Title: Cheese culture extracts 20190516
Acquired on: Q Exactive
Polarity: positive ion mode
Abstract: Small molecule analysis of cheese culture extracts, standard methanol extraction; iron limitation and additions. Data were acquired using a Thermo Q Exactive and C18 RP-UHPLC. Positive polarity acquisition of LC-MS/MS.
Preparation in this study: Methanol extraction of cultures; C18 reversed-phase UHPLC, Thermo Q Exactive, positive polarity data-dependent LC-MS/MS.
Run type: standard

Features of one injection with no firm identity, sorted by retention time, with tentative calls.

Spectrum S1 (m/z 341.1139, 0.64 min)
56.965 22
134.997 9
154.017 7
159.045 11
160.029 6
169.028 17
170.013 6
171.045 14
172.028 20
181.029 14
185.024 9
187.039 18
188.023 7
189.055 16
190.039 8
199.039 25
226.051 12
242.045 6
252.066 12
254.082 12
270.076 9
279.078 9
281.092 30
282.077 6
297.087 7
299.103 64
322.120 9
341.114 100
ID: Precursor loses C2H2O to 299.103, C2H4O2 to 281.092. No confident formula. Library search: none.

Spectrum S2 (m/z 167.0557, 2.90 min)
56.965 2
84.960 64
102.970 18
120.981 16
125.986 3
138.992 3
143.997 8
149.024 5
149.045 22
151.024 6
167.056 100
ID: Ion formula probably C5H11O6+. Possibly formed in the source.

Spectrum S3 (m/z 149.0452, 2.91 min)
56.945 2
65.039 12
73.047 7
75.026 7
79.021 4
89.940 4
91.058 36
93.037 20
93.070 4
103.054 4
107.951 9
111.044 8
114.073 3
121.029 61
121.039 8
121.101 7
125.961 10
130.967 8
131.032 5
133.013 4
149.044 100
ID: Low-mass fragments fit 121.039 C6H5N2O+, 111.044 C6H7O2+. No confident formula. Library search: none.

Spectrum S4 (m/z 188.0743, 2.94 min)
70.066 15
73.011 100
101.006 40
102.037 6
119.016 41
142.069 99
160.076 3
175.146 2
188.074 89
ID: Tentatively 4-methyl-2-propan-2-yl-5H-1,3-thiazole-4-carboxylic acid, CC(C)C1=NC(C)(C(=O)O)CS1 or a related isomer (C8H13NO2S, [M+H]+). Class: Carboxylic acids and derivatives.
Annotated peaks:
  70.066 = C4H8N+
  73.011 = C3H5S+
  101.006 = C4H5OS+ (loss of C4H9NO)
  102.037 = C4H8NS+ (loss of C4H6O2)
  119.016 = C4H7O2S+ (loss of C4H7N)
  142.069 = C7H12NS+ (loss of CH2O2)
  188.074 = precursor
Candidates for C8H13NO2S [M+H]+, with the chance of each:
  4-methyl-2-propan-2-yl-5H-1,3-thiazole-4-carboxylic acid, CC(C)C1=NC(C)(C(=O)O)CS1: 0.30
  CCCC1=NC(C)(C(=O)O)CS1 (in silico): 0.03
  other: 0.67

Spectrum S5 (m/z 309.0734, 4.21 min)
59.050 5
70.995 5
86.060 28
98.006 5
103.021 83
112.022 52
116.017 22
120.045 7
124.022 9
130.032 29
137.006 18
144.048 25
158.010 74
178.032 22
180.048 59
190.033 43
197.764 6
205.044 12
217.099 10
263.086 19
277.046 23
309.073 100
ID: C14H17N2O2S2+; most likely C14H16N2O2S2 as [M+H]+. No structure assigned.
Annotated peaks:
  59.050 = C3H7O+
  70.995 = C3H3S+
  86.060 = C4H8NO+
  98.006 = C4H4NS+
  103.021 = C4H7OS+
  112.022 = C5H6NS+
  116.017 = C4H6NOS+
  120.045 = C7H6NO+
  124.022 = C6H6NS+
  130.032 = C5H8NOS+
  137.006 = C7H5OS+
  144.048 = C6H10NOS+
  158.010 = C6H8NS2+
  178.032 = C9H8NOS+
  180.048 = C9H10NOS+
  190.033 = C10H8NOS+
  205.044 = C10H9N2OS+
  263.086 = C13H15N2O2S+ (loss of CH2S)
  277.046 = C13H13N2OS2+ (loss of CH4O)
  309.073 = precursor

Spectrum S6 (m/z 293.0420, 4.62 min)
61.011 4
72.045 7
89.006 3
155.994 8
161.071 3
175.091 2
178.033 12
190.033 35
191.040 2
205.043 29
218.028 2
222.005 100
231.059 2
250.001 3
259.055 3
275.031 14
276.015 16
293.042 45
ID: C13H13N2O2S2+; most likely C13H12N2O2S2 as [M+H]+. No structure assigned.
Annotated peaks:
  72.045 = C3H6NO+
  155.994 = C6H6NS2+
  178.033 = C9H8NOS+
  190.033 = C10H8NOS+
  205.043 = C10H9N2OS+ (loss of C3H4OS)
  222.005 = C10H8NOS2+ (loss of C3H5NO)
  275.031 = C13H11N2OS2+ (loss of H2O)
  276.015 = C13H10NO2S2+ (loss of NH3)
  293.042 = precursor

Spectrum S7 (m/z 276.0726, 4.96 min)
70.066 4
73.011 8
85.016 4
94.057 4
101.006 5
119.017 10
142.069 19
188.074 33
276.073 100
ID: Ranked ion formulas (unconfirmed): C11H18NO3S2+, score 0.84. The first would be C11H17NO3S2 as [M+H]+. Under C11H18NO3S2+: fragments: 188.074 C8H14NO2S+, 142.069 C7H12NS+, 119.017 C4H7O2S+, 101.006 C4H5OS+, 73.011 C3H5S+, 70.066 C4H8N+. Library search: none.

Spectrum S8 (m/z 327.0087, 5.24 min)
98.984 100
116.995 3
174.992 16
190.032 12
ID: Ion formula probably C9H19Cl3O4P+.
Candidates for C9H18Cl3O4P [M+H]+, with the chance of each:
  Tris(2-chloropropyl) phosphate, CC(Cl)COP(=O)(OCC(C)Cl)OCC(C)Cl: 0.38
  Tris(1-chloro-2-propyl)phosphate, CC(CCl)OP(=O)(OC(C)CCl)OC(C)CCl: 0.17
  bis(1-chloropropan-2-yl) 2-chloropropyl phosphate, CC(Cl)COP(=O)(OC(C)CCl)OC(C)CCl: 0.06
  1-chloropropan-2-yl bis(2-chloropropyl) phosphate, CC(Cl)COP(=O)(OCC(C)Cl)OC(C)CCl: 0.04
  Tris(3-chloropropyl) phosphate, O=P(OCCCCl)(OCCCCl)OCCCCl: 0.04
  other: 0.31

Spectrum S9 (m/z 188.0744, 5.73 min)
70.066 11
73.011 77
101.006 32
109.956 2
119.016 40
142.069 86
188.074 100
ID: Tentatively 4-methyl-2-propan-2-yl-5H-1,3-thiazole-4-carboxylic acid, CC(C)C1=NC(C)(C(=O)O)CS1 or a related isomer (C8H13NO2S, [M+H]+). Class: Carboxylic acids and derivatives.
Annotated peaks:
  70.066 = C4H8N+
  73.011 = C3H5S+
  101.006 = C4H5OS+ (loss of C4H9NO)
  119.016 = C4H7O2S+ (loss of C4H7N)
  142.069 = C7H12NS+ (loss of CH2O2)
  188.074 = precursor
Candidates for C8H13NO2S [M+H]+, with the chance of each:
  4-methyl-2-propan-2-yl-5H-1,3-thiazole-4-carboxylic acid, CC(C)C1=NC(C)(C(=O)O)CS1: 0.30
  CCCC1=NC(C)(C(=O)O)CS1 (in silico): 0.03
  other: 0.67

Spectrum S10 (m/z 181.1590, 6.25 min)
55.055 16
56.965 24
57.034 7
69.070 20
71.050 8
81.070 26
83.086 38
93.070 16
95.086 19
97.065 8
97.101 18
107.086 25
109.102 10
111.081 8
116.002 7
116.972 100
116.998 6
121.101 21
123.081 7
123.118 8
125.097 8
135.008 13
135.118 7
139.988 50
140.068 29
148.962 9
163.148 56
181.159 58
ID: The ion is C12H21O+.
Annotated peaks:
  55.055 = C4H7+
  57.034 = C3H5O+
  69.070 = C5H9+
  71.050 = C4H7O+
  81.070 = C6H9+
  83.086 = C6H11+ (loss of C6H10O)
  93.070 = C7H9+ (loss of C5H12O)
  95.086 = C7H11+ (loss of C5H10O)
  97.065 = C6H9O+ (loss of C6H12)
  97.101 = C7H13+ (loss of C5H8O)
  107.086 = C8H11+ (loss of C4H10O)
  109.102 = C8H13+ (loss of C4H8O)
  111.081 = C7H11O+ (loss of C5H10)
  121.101 = C9H13+ (loss of C3H8O)
  123.081 = C8H11O+ (loss of C4H10)
  123.118 = C9H15+ (loss of C3H6O)
  125.097 = C8H13O+ (loss of C4H8)
  135.118 = C10H15+ (loss of C2H6O)
  163.148 = C12H19+ (loss of H2O)
  181.159 = precursor

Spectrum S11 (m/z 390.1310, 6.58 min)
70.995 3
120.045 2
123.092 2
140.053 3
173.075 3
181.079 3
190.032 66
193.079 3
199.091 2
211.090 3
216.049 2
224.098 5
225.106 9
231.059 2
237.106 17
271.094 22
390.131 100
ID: Ion formula probably C19H24N3O2S2+.
Annotated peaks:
  70.995 = C3H3S+
  140.053 = C7H10NS+
  173.075 = C7H13N2OS+
  181.079 = C9H13N2S+
  190.032 = C10H8NOS+
  193.079 = C10H13N2S+
  211.090 = C10H15N2OS+
  225.106 = C11H17N2OS+
  237.106 = C12H17N2OS+
  271.094 = C12H19N2OS2+
  390.131 = precursor

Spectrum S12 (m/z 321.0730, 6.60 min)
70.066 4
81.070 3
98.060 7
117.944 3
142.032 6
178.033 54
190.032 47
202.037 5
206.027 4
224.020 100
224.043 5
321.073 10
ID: Ranked ion formulas (unconfirmed): C15H17N2O2S2+, score 0.74. The first would be C15H16N2O2S2 as [M+H]+. Under C15H17N2O2S2+: main product ions: 224.020 C10H10NOS2+, 190.032 C10H8NOS+, 178.033 C9H8NOS+, 142.032 C6H8NOS+, 98.060 C5H8NO+, 70.066 C4H8N+. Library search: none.

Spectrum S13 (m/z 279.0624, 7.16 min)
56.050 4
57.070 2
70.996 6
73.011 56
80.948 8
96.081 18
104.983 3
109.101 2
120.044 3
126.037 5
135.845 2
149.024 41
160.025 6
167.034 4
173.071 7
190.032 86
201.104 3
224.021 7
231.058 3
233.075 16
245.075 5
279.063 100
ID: Ion formula probably C13H15N2OS2+.
Annotated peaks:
  56.050 = C3H6N+
  70.996 = C3H3S+
  73.011 = C3H5S+
  96.081 = C6H10N+
  104.983 = C3H5S2+
  126.037 = C6H8NS+
  160.025 = C6H10NS2+
  173.071 = C10H9N2O+
  190.032 = C10H8NOS+ (loss of C3H7NS)
  224.021 = C10H10NOS2+ (loss of C3H5N)
  233.075 = C12H13N2OS+ (loss of CH2S)
  245.075 = C13H13N2OS+ (loss of H2S)
  279.063 = precursor
Candidates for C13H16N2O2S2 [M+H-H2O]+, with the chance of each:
  OCC1CSC(C2CSC(c3ccccc3O)=N2)N1: 0.15
  other: 0.85

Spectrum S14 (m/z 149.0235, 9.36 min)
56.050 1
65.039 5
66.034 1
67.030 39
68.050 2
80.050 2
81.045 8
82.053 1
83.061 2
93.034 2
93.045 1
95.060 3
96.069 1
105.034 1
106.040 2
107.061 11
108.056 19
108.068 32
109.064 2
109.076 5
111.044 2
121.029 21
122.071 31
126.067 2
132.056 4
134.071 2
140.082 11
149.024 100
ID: Ion formula probably C8H5O3+.

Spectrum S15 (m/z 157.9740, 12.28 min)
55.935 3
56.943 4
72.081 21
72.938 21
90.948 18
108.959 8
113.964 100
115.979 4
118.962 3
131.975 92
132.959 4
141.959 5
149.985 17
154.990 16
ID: Likely inorganic or metal-containing ion.
